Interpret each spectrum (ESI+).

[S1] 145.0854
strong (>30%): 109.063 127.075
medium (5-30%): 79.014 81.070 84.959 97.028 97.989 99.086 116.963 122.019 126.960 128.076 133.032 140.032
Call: Tentative composition C7H13O3+. This ion alone may not settle the call. (p = 0.87). tR 74 s.
Peak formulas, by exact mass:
- m/z 81.070 C6H9+ (loss of CH2O2 + H2O)
- m/z 97.028 C5H5O2+ (loss of C2H8O)
- m/z 127.075 C7H11O2+ (loss of H2O)

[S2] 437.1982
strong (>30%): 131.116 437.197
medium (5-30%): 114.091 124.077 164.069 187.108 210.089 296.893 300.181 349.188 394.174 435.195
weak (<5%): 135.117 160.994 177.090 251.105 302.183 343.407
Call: Low-mass fragments fit 135.117 C10H15+. tR 134 s.

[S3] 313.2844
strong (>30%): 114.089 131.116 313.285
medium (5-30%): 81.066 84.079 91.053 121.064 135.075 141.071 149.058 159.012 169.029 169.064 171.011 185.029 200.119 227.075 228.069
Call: Tentative composition C18H37N2O2+. tR 323 s.

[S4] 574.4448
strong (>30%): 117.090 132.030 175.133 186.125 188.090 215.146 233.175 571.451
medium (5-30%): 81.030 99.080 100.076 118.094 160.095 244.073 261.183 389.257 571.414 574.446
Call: Low-mass fragments fit 100.076 C5H10NO+. tR 533 s.

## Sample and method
Organism or sample type: Homo sapiens
MS platform: maXis
Study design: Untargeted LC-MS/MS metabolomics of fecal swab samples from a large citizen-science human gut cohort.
Material: feces
Clinical group: unhealthy (not otherwise specified)
Extract: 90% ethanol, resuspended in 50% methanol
Project: AmericanGut3K dataset
Accession: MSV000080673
